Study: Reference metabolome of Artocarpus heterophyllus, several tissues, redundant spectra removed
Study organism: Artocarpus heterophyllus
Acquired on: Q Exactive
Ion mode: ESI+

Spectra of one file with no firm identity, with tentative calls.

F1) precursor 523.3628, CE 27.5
55.0551 / 77 C4H7+
57.0343 / 12 C3H5O+
57.0708 / 12 C4H9+
67.0550 / 100 C5H7+
69.0706 / 25 C5H9+
71.0862 / 12 C5H11+
79.0549 / 59 C6H7+
81.0705 / 97 C6H9+
83.0861 / 54 C6H11+
91.0548 / 34 C7H7+
93.0704 / 58 C7H9+
95.0497 / 10 C6H7O+
95.0860 / 71 C7H11+
97.1017 / 88 C7H13+
105.0702 / 28 C8H9+
107.0858 / 52 C8H11+
109.1014 / 35 C8H13+
119.0860 / 13 C9H11+
121.1014 / 24 C9H13+
123.1172 / 14 C9H15+
125.0962 / 73 C8H13O+
131.0857 / 15 C10H11+
133.1013 / 12 C10H13+
135.1172 / 25 C10H15+
147.1168 / 9 C11H15+
173.1322 / 10 C13H17+
189.1127 / 63 C9H17O4+
227.1282 / 61 C12H19O4+
243.2111 / 11 C18H27+
245.1385 / 91 C12H21O5+
261.2217 / 59 C18H29O+
279.2302 / 10
317.2480 / 14 C21H33O2+
335.2595 / 42 C21H35O3+
413.3018 / 10
505.3505 / 12
Ion formula probably C30H51O7+.

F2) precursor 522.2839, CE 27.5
55.0551 / 16 C4H7+
57.0343 / 7 C3H5O+
57.0706 / 2
60.0816 / 7 C3H10N+
67.0550 / 31 C5H7+
69.0707 / 18 C5H9+
71.0736 / 3
79.0549 / 8 C6H7+
81.0705 / 30 C6H9+
83.0861 / 8 C6H11+
86.0970 / 31 C5H12N+
87.1002 / 10
88.0398 / 8 C3H6NO2+
91.0548 / 5 C7H7+
93.0704 / 10 C7H9+
95.0861 / 23 C7H11+
97.1015 / 5 C7H13+
98.9847 / 10 H4O4P+
104.1075 / 2
105.0702 / 4 C8H9+
107.0862 / 4 C8H11+
109.1015 / 8 C8H13+
119.0856 / 4
121.1011 / 4
123.1165 / 2
125.0000 / 22 C2H6O4P+
126.0033 / 3
127.0044 / 4
133.1011 / 3
184.0734 / 81 C5H15NO4P+
185.0769 / 30
186.0779 / 23
337.2736 / 100 C21H37O3+
338.2767 / 4
350.2702 / 3
A weak lead: LPS 18:2, C24H44NO9P, [M+H]+.

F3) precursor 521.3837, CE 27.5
55.0187 / 3
55.0551 / 11 C4H7+
57.0708 / 27 C4H9+
67.0550 / 23 C5H7+
69.0707 / 12 C5H9+
71.0863 / 18 C5H11+
79.0549 / 24 C6H7+
81.0706 / 26 C6H9+
83.0499 / 4
83.0862 / 14 C6H11+
85.1019 / 10 C6H13+
91.0547 / 9 C7H7+
93.0705 / 34 C7H9+
95.0498 / 7 C6H7O+
95.0861 / 45 C7H11+
97.0289 / 4
97.1017 / 5 C7H13+
99.0444 / 3
105.0704 / 8 C8H9+
107.0496 / 8 C7H7O+
107.0860 / 24 C8H11+
109.1015 / 9 C8H13+
117.0702 / 8 C9H9+
119.0860 / 8 C9H11+
121.0650 / 5 C8H9O+
121.1014 / 11 C9H13+
123.1172 / 3
133.1015 / 3
135.1169 / 36 C10H15+
145.1013 / 24 C11H13+
163.1118 / 49 C11H15O+
181.1222 / 12 C11H17O2+
209.1185 / 2
227.1278 / 100 C12H19O4+
239.2372 / 4
521.3844 / 43 C31H53O6+ precursor
Ion formula probably C31H53O6+.

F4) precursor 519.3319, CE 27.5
55.0551 / 22 C4H7+
57.0342 / 5 C3H5O+
67.0551 / 100 C5H7+
69.0344 / 8 C4H5O+
69.0706 / 24 C5H9+
79.0549 / 23 C6H7+
81.0341 / 5 C5H5O+
81.0706 / 28 C6H9+
83.0861 / 10 C6H11+
91.0545 / 18 C7H7+
93.0704 / 19 C7H9+
95.0497 / 6 C6H7O+
95.0861 / 16 C7H11+
97.0289 / 6 C5H5O2+
97.1018 / 9 C7H13+
104.1072 / 5
105.0702 / 13 C8H9+
107.0496 / 5 C7H7O+
107.0859 / 10 C8H11+
109.1016 / 60 C8H13+
111.0807 / 5 C7H11O+
117.0700 / 5 C9H9+
119.0858 / 15 C9H11+
121.1013 / 5 C9H13+
123.0806 / 6 C8H11O+
125.0961 / 7 C8H13O+
131.0858 / 8 C10H11+
143.0856 / 5 C11H11+
145.1010 / 6 C11H13+
173.1176 / 15 C9H17O3+
184.0741 / 7
223.1329 / 15 C13H19O3+
229.1434 / 5 C12H21O4+
273.1852 / 15 C18H25O2+
291.1955 / 77 C18H27O3+
519.3362 / 49 C30H47O7+ precursor
Ion formula probably C30H47O7+.

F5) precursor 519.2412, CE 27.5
53.0393 / 1 C4H5+
55.0187 / 1 C3H3O+
55.0550 / 1 C4H7+
57.0343 / 2 C3H5O+
69.0343 / 7 C4H5O+
81.0342 / 3 C5H5O+
81.0707 / 1 C6H9+
83.0498 / 1 C5H7O+
85.0291 / 9 C4H5O2+
87.0083 / 3 C3H3O3+
87.0446 / 2 C4H7O2+
91.0548 / 1 C7H7+
97.0289 / 7 C5H5O2+
99.0445 / 1 C5H7O2+
105.0186 / 6 C3H5O4+
105.0703 / 2 C8H9+
109.0288 / 3 C6H5O2+
115.0393 / 3 C5H7O3+
127.0391 / 8 C6H7O3+
133.0497 / 2 C5H9O4+
137.0599 / 2 C8H9O2+
145.0494 / 3 C6H9O4+
150.0763 / 2
159.0288 / 1 C6H7O5+
187.0760 / 1 C12H11O2+
189.0393 / 1 C7H9O6+
213.0909 / 1 C14H13O2+
231.0495 / 3 C9H11O7+
249.0606 / 1 C9H13O8+
259.0793 / 1 C9H16NaO7+
299.0607 / 1 C9H15O11+
327.0695 / 1
345.0816 / 1
357.1886 / 2 C16H30NaO7+
459.2223 / 1
519.2415 / 100 C22H40NaO12+ precursor
C22H40NaO12+; most likely C22H40O12 as [M+Na]+. No structure assigned.

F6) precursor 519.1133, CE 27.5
119.0494 / 2
153.0182 / 4 C7H5O4+
271.0600 / 100 C15H11O5+
272.0634 / 3
[M+H]+ of C24H22O13; probably O=C(O)CC(=O)OCC1OC(Oc2cc(O)c3c(=O)cc(-c4ccc(O)cc4)oc3c2)C(O)C(O)C1O or a near isomer.

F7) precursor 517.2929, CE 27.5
55.0551 / 10 C4H7+
57.0343 / 4 C3H5O+
67.0551 / 18 C5H7+
69.0707 / 11 C5H9+
71.0863 / 6 C5H11+
79.0548 / 10 C6H7+
81.0706 / 26 C6H9+
83.0861 / 7 C6H11+
91.0547 / 11 C7H7+
93.0704 / 14 C7H9+
95.0862 / 15 C7H11+
105.0703 / 15 C8H9+
107.0859 / 13 C8H11+
109.0651 / 14 C7H9O+
109.1014 / 7 C8H13+
113.0001 / 100 CH6O4P+
119.0858 / 16 C9H11+
121.1010 / 8 C9H13+
123.0806 / 28 C8H11O+
131.0857 / 6 C10H11+
133.1011 / 12 C10H13+
135.0805 / 18 C9H11O+
145.1010 / 5 C11H13+
147.1172 / 9 C11H15+
149.0964 / 6 C10H13O+
159.1170 / 5 C12H15+
175.1477 / 10 C13H19+
177.1278 / 5 C12H17O+
179.1428 / 34 C12H19O+
187.0367 / 14 C4H12O6P+
205.1592 / 6 C14H21O+
289.2162 / 9 C19H29O2+
331.2627 / 49
349.2733 / 9
387.2876 / 7
405.2997 / 69 C25H41O4+
Ion formula probably C26H46O8P+.

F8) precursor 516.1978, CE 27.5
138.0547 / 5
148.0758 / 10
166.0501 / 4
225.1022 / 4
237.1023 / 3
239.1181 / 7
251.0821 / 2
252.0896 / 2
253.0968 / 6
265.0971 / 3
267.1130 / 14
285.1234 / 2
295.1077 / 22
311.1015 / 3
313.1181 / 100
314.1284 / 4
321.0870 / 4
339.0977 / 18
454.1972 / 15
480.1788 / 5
Losses from the precursor: C8H13NO5 to 313.1181. Tentative formulas, best first: C25H30N3O9+ (score 0.48, explains 88%). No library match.

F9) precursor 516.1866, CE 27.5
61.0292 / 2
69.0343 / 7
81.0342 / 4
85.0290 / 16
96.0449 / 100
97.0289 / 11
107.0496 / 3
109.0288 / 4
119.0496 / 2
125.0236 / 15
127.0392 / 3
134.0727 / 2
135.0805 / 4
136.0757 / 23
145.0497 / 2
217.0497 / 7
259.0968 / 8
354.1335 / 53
Losses from the precursor: C6H10O5 to 354.1335. Tentative formulas, best first: C26H30NO10+ (score 0.84, explains 87%). Under C26H30NO10+: fragment formulas: 354.1335 C20H20NO5+, 259.0968 C15H15O4+, 217.0497 C12H9O4+, 136.0757 C8H10NO+, 135.0805 C9H11O+, 125.0236 C6H5O3+, 109.0288 C6H5O2+, 97.0289 C5H5O2+, 96.0449 C5H6NO+, 85.0290 C4H5O2+, 81.0342 C5H5O+, 69.0343 C4H5O+. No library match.

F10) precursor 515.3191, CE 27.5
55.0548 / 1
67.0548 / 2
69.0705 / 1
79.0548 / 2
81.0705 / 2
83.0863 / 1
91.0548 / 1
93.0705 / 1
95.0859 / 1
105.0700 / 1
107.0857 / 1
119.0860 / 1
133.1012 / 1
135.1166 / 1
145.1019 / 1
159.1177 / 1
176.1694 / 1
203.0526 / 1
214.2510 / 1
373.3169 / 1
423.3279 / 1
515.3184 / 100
By mass alone: 145.1019 C11H13+, 135.1166 C10H15+, 133.1012 C10H13+, 119.0860 C9H11+, 107.0857 C8H11+, 105.0700 C8H9+, 95.0859 C7H11+, 93.0705 C7H9+, 91.0548 C7H7+, 81.0705 C6H9+, 79.0548 C6H7+, 69.0705 C5H9+, 67.0548 C5H7+, 55.0548 C4H7+. Often a marker: 91.0548 (benzyl or tropylium); isomers are possible. Tentative formulas, best first: C31H47O4S+ (score 0.30, explains 83%); C25H48NaO9+ (score 0.24, explains 78%). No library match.

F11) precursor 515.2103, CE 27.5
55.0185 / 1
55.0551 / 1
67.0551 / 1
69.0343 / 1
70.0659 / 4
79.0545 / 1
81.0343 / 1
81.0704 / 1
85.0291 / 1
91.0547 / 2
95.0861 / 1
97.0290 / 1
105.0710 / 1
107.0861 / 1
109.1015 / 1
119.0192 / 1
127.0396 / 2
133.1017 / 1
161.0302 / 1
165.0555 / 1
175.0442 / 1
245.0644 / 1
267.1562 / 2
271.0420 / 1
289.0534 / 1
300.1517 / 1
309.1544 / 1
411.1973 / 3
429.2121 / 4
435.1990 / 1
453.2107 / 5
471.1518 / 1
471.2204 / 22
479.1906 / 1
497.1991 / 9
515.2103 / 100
Losses from the precursor: CO2 to 471.2204. By mass alone: 133.1017 C10H13+, 127.0396 C6H7O3+, 107.0861 C8H11+, 97.0290 C5H5O2+, 95.0861 C7H11+, 91.0547 C7H7+, 81.0704 C6H9+. Formula: undetermined. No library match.

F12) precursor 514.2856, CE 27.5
55.0550 / 14 C4H7+
67.0549 / 19 C5H7+
69.0343 / 14 C4H5O+
72.0816 / 15
79.0549 / 13 C6H7+
81.0342 / 99 C5H5O+
81.0706 / 20 C6H9+
83.0498 / 11 C5H7O+
83.0862 / 30 C6H11+
85.0291 / 17 C4H5O2+
91.0551 / 24 C7H7+
93.0704 / 15 C7H9+
95.0497 / 37 C6H7O+
102.0555 / 30
105.0704 / 17 C8H9+
107.0860 / 16 C8H11+
109.0285 / 11 C6H5O2+
111.0807 / 16 C7H11O+
119.0858 / 20 C9H11+
120.0812 / 24
123.0443 / 11 C7H7O2+
131.0856 / 14 C10H11+
133.1013 / 13 C10H13+
147.1170 / 16 C11H15+
152.1440 / 12 C10H18N+
157.1016 / 17 C12H13+
160.0968 / 48 C7H14NO3+
166.0863 / 12 C9H12NO2+
175.1115 / 20 C12H15O+
193.1225 / 90 C12H17O2+
211.1325 / 10 C12H19O3+
235.1326 / 10 C14H19O3+
267.1595 / 52 C15H23O4+
285.1694 / 100
301.1448 / 12
373.1385 / 33
The ion is C22H44NO12+.

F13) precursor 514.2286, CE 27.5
91.0547 / 4
93.0705 / 6 C7H9+
95.0494 / 2
103.0547 / 4 C8H7+
121.0650 / 100 C8H9O+
138.0913 / 26 C8H12NO+
Ion formula probably C24H36NO11+.

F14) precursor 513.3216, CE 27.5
55.0551 / 46 C4H7+
57.0342 / 19 C3H5O+
67.0550 / 100 C5H7+
69.0707 / 35 C5H9+
79.0549 / 53 C6H7+
81.0341 / 24 C5H5O+
81.0706 / 97 C6H9+
83.0863 / 20 C6H11+
91.0548 / 42 C7H7+
93.0705 / 55 C7H9+
95.0861 / 38 C7H11+
97.1017 / 19 C7H13+
105.0705 / 36 C8H9+
107.0496 / 24 C7H7O+
107.0860 / 24 C8H11+
109.1015 / 43 C8H13+
119.0858 / 23 C9H11+
121.1013 / 22 C9H13+
129.0548 / 20 C6H9O3+
131.0857 / 23 C10H11+
133.1011 / 17 C10H13+
161.0600 / 16 C10H9O2+
165.0550 / 21 C9H9O3+
167.0703 / 18 C9H11O3+
179.1427 / 17 C12H19O+
191.0704 / 20 C11H11O3+
219.1015 / 19 C13H15O3+
229.1438 / 29 C12H21O4+
245.1173 / 22 C15H17O3+
259.1328 / 24 C16H19O3+
277.2162 / 22 C18H29O2+
359.1845 / 30
439.2473 / 56
457.2572 / 69
495.3080 / 24
513.3194 / 97 C31H45O6+ precursor
Ion formula probably C31H45O6+.

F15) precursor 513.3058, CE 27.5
55.0187 / 16 C3H3O+
55.0551 / 29 C4H7+
57.0343 / 24 C3H5O+
67.0551 / 100 C5H7+
69.0708 / 17 C5H9+
73.0291 / 8 C3H5O2+
79.0549 / 34 C6H7+
81.0341 / 8 C5H5O+
81.0706 / 53 C6H9+
83.0498 / 8 C5H7O+
83.0862 / 21 C6H11+
85.0289 / 8 C4H5O2+
91.0548 / 23 C7H7+
93.0704 / 31 C7H9+
95.0497 / 9 C6H7O+
95.0861 / 19 C7H11+
97.1016 / 13 C7H13+
105.0706 / 14 C8H9+
107.0858 / 18 C8H11+
109.1016 / 67 C8H13+
111.0807 / 10 C7H11O+
116.0470 / 11
119.0857 / 13 C9H11+
121.1014 / 11 C9H13+
125.0963 / 12 C8H13O+
129.0548 / 33 C6H9O3+
135.1167 / 8 C10H15+
143.0704 / 10 C7H11O3+
149.1326 / 10 C11H17+
173.1172 / 29 C9H17O3+
185.1175 / 10 C10H17O3+
195.1383 / 8 C12H19O2+
229.1434 / 44 C12H21O4+
269.1744 / 13 C15H25O4+
423.2729 / 15
513.3015 / 11 C27H45O9+ precursor
C27H45O9+; most likely C27H44O9 as [M+H]+. No structure assigned.

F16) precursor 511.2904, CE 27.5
55.0550 / 24 C4H7+
57.0344 / 14 C3H5O+
67.0551 / 100 C5H7+
69.0343 / 21 C4H5O+
69.0705 / 20 C5H9+
71.0134 / 14 C3H3O2+
73.0293 / 15 C3H5O2+
79.0549 / 56 C6H7+
81.0706 / 93 C6H9+
83.0862 / 13 C6H11+
85.0290 / 33 C4H5O2+
91.0547 / 46 C7H7+
93.0704 / 69 C7H9+
95.0135 / 15 C5H3O2+
95.0498 / 15 C6H7O+
95.0860 / 69 C7H11+
97.0290 / 14 C5H5O2+
97.0656 / 14 C6H9O+
105.0704 / 32 C8H9+
107.0860 / 35 C8H11+
109.1016 / 38 C8H13+
117.0703 / 18 C9H9+
119.0858 / 21 C9H11+
121.1014 / 28 C9H13+
131.0856 / 22 C10H11+
133.1013 / 23 C10H13+
135.1171 / 30 C10H15+
141.0183 / 16 C6H5O4+
145.1011 / 14 C11H13+
147.1172 / 13 C11H15+
149.1323 / 14 C11H17+
159.1169 / 17 C12H15+
161.1327 / 13 C12H17+
261.2220 / 33 C18H29O+
335.2574 / 24
511.2893 / 23 C27H43O9+ precursor
Ion formula probably C27H43O9+.
